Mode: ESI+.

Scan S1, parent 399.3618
m/z 71.0859  5.2 (C5H11+), 79.0543  4.6 (C6H7+), 81.0701  12.9 (C6H9+), 83.0493  6.2 (C5H7O+), 83.0857  5.3 (C6H11+), 95.0856  11.8 (C7H11+), 97.0649  90.9 (C6H9O+), 97.1012  4.6 (C7H13+), 107.0856  4.4 (C8H11+), 109.0649  100.0 (C7H9O+), 109.1012  7.2 (C8H13+), 123.0805  10.8 (C8H11O+), 123.1168  4.5 (C9H15+), 296.2945  68.7, 381.3522  7.9 (C28H45+ (H2O lost)), 399.3625  68.8 (C28H47O+ (precursor)).
Tentatively campest-4-en-3-one, CC(C)C(C)CCC(C)C1CCC2C3CCC4=CC(=O)CCC4(C)C3CCC12C (C28H46O, [M+H]+). Likely class: Steroids and steroid derivatives. Estimated probability 0.69. RT = 12.3 min.
Candidates for C28H46O [M+H]+, with the chance of each: campest-4-en-3-one, CC(C)C(C)CCC(C)C1CCC2C3CCC4=CC(=O)CCC4(C)C3CCC12C: 0.69; CCC(C)CCCC(C)C1CCC2C3CCC4=CC(=O)CCC4(C)C3CCC12C: 0.03; something else: 0.28

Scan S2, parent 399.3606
m/z 95.0856  5.4 (C7H11+), 97.0649  18.9 (C6H9O+), 109.0649  20.9 (C7H9O+), 296.2946  100.0 (C19H38NO+), 399.3628  15.9 (C23H47N2O3+ (precursor)).
[M+H]+ of C23H46N2O3; probably pendecamaine, CCCCCCCCCCCCCCCC(=O)NCCC[N+](C)(C)CC(=O)[O-] or a near isomer. Estimated probability 0.77. RT = 12.2 min.
Candidates for C23H46N2O3 [M+H]+, with the chance of each: pendecamaine, CCCCCCCCCCCCCCCC(=O)NCCC[N+](C)(C)CC(=O)[O-]: 0.77; something else: 0.23

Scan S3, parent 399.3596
m/z 95.0856  4.1 (C7H11+), 97.0649  14.0 (C6H9O+), 109.0649  15.9 (C7H9O+), 296.2945  100.0 (C19H38NO+), 399.3625  11.9 (C23H47N2O3+ (precursor)).
[M+H]+ of C23H46N2O3; probably pendecamaine, CCCCCCCCCCCCCCCC(=O)NCCC[N+](C)(C)CC(=O)[O-] or a near isomer. Estimated probability 0.77. RT = 12.2 min.
Candidates for C23H46N2O3 [M+H]+, with the chance of each: pendecamaine, CCCCCCCCCCCCCCCC(=O)NCCC[N+](C)(C)CC(=O)[O-]: 0.77; something else: 0.23

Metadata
Species: Solanum lycopersicum
Mass spectrometer: Q Exactive
Sample metadata: material: Placenta; extract: methanol-water (1:1); method: Scherzo column, positive ESI, Q Exactive
Dataset: Tomato Endophyte Positive Mode
